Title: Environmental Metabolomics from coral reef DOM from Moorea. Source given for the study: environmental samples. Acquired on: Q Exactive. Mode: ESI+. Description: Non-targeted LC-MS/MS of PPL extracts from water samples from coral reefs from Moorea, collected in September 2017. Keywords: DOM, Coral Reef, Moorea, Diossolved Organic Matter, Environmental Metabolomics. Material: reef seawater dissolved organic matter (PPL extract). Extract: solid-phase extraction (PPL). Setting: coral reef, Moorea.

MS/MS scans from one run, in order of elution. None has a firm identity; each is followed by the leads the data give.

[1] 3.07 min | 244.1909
84.0446 : 33
84.0810 : 48
86.0966 : 85
97.0761 : 71
107.0492 : 281 (C7H7O+)
108.0526 : 39
109.0560 : 92
112.0758 : 33
116.0706 : 39
120.0810 : 49
128.1071 : 321
129.1024 : 29
130.0499 : 27
130.0863 : 22
136.0219 : 60
136.0430 : 20
137.0252 : 24
138.0176 : 100
138.0387 : 38
138.0496 : 45
152.0711 : 20
156.1022 : 35 (C8H14NO2+ (C5H12O lost))
162.0763 : 22
166.0861 : 23
167.0699 : 35
170.1174 : 21 (C9H16NO2+ (C4H10O lost))
182.0271 : 43
184.0976 : 24
194.0809 : 22
202.0609 : 18
202.0965 : 18
212.0927 : 38
212.1398 : 38
225.9994 : 56
226.2092 : 21
244.1912 : 1000 (C13H26NO3+ (precursor))
Annotation: Best ion formula, uncertain: C13H26NO3+. The call may need more than this one scan. Estimated probability 0.56.

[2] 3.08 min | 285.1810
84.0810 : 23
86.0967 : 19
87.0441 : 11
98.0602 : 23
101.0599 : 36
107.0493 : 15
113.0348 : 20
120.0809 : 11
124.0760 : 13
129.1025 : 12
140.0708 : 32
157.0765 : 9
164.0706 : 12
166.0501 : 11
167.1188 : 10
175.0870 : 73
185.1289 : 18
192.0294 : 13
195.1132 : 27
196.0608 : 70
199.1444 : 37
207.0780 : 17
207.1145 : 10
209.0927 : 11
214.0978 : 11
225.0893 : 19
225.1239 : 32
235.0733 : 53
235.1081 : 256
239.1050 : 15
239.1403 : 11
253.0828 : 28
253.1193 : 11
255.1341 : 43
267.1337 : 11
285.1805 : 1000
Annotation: By mass alone: 140.0708 C7H10NO2+, 124.0760 C7H10NO+, 113.0348 C4H5N2O2+, 107.0493 C7H7O+, 101.0599 C5H9O2+, 98.0602 C5H8NO+, 86.0967 C5H12N+, 84.0810 C5H10N+.

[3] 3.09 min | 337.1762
84.0447 : 35 (C4H6NO+)
84.0810 : 85 (C5H10N+)
85.0844 : 33
86.0602 : 30 (C4H8NO+)
86.0965 : 98 (C5H12N+)
107.0493 : 368 (C7H7O+)
120.0810 : 29 (C8H10N+)
129.1022 : 48 (C6H13N2O+)
130.0864 : 598 (C6H12NO2+)
134.0271 : 35
138.0913 : 48 (C8H12NO+)
166.0505 : 29 (C8H8NO3+)
213.1236 : 58 (C10H17N2O3+)
217.1345 : 106 (C13H17N2O+)
218.1188 : 32 (C13H16NO2+)
231.1341 : 481 (C10H19N2O4+)
243.1132 : 60 (C14H15N2O2+ (C3H10O3 lost))
245.1291 : 236 (C14H17N2O2+ (C3H8O3 lost))
246.1128 : 78 (C14H16NO3+ (C3H9NO2 lost))
259.1073 : 29 (C14H15N2O3+ (C3H10O2 lost))
259.1463 : 45
263.1395 : 61 (C14H19N2O3+ (C3H6O2 lost))
264.1228 : 40 (C14H18NO4+ (C3H7NO lost))
273.1203 : 28
275.1396 : 36 (C15H19N2O3+ (C2H6O2 lost))
277.1183 : 40 (C14H17N2O4+ (C3H8O lost))
287.1027 : 39
287.1388 : 158 (C16H19N2O3+ (CH6O2 lost))
291.1341 : 52 (C15H19N2O4+ (C2H6O lost))
301.1172 : 79
305.1136 : 113
305.1497 : 158 (C16H21N2O4+ (CH4O lost))
319.1285 : 175
319.1651 : 117 (C17H23N2O4+ (H2O lost))
320.1153 : 27
337.1771 : 1000 (C17H25N2O5+ (precursor))
Annotation: C17H25N2O5+; most likely C17H24N2O5 as [M+H]+. No structure assigned. Estimated probability 0.85.

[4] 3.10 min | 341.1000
84.0809 : 53
86.0966 : 48
87.1000 : 18
101.0599 : 42
106.0403 : 25
107.0493 : 33
108.0559 : 67 (C5H6N3+)
117.0549 : 16
120.0445 : 194 (C7H6NO+)
120.0808 : 20
129.1022 : 33
136.0753 : 19
150.0916 : 18
154.0866 : 18
166.0733 : 25
176.0569 : 434 (C7H6N5O+)
177.0654 : 22
182.1177 : 59
189.0126 : 20
194.0676 : 31
249.0328 : 89
267.0991 : 29
269.1147 : 64 (C13H13N6O+ (C2O3 lost))
277.0276 : 29
281.0595 : 15
281.1141 : 18
295.0937 : 415 (C14H11N6O2+ (CH2O2 lost))
299.0886 : 48 (C13H11N6O3+ (C2H2O lost))
309.0542 : 41
309.1071 : 17
309.1700 : 57
313.1043 : 1000 (C14H13N6O3+ (CO lost))
323.1211 : 37
323.1612 : 33
324.1090 : 15
341.1005 : 245 (C15H13N6O4+ (precursor))
Annotation: Tentatively Nc1nc2ncc(CN(C=O)c3ccc(C(=O)O)cc3)nc2c(=O)[nH]1 (C15H12N6O4, [M+H]+). Estimated probability 0.53.
Chance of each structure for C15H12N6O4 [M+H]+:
- Nc1nc2ncc(CN(C=O)c3ccc(C(=O)O)cc3)nc2c(=O)[nH]1 (0.53)
- Nc1nc2ncc(CNc3ccc(C(=O)C(=O)O)cc3)nc2c(=O)[nH]1 (0.05)
- other (0.42)

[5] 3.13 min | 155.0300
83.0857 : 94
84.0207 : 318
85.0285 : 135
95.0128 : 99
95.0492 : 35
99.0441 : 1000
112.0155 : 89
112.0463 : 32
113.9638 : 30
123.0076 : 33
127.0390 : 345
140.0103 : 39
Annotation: By mass alone: 99.0441 C5H7O2+, 85.0285 C4H5O2+.

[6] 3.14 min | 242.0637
107.0492 : 1000 (C7H7O+)
136.0217 : 999 (C7H6NS+)
182.0809 : 16
200.0796 : 10
210.0766 : 29
210.1104 : 23
Annotation: [M]+ of C14H12NOS; a weak lead is 4-(1,3-benzothiazol-3-ium-3-ylmethyl)phenol, Oc1ccc(C[n+]2csc3ccccc32)cc1 or something close to it. Estimated probability 0.50.
Chance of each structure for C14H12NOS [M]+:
- 4-(1,3-benzothiazol-3-ium-3-ylmethyl)phenol, Oc1ccc(C[n+]2csc3ccccc32)cc1 (0.39)
- Oc1ccccc1C[n+]1csc2ccccc21 (in silico) (0.04)
- other (0.57)

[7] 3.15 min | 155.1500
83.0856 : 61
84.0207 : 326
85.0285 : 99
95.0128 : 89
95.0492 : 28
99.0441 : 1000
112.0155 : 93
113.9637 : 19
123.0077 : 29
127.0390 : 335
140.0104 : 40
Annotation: Unassigned.

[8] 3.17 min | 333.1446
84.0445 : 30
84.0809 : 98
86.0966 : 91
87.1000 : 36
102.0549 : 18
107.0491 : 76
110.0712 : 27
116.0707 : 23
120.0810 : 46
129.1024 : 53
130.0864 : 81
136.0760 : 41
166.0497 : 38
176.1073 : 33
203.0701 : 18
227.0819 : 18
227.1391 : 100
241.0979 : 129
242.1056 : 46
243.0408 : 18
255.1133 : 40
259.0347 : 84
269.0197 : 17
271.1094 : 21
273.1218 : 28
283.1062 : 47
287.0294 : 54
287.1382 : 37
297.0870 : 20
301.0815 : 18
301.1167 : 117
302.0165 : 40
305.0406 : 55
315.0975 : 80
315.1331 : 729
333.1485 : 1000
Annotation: Losses from the precursor: H2O to 315.1331. Ranked ion formulas (unconfirmed): C17H21N2O5+, score 0.85. The first would be C17H20N2O5 as [M+H]+. If C17H21N2O5+: fragment formulas: 255.1133 C15H15N2O2+, 241.0979 C14H13N2O2+, 176.1073 C11H14NO+, 166.0497 C8H8NO3+, 136.0760 C8H10NO+, 130.0864 C6H12NO2+, 129.1024 C6H13N2O+, 120.0810 C8H10N+, 107.0491 C7H7O+, 86.0966 C5H12N+, 84.0809 C5H10N+, 84.0445 C4H6NO+.
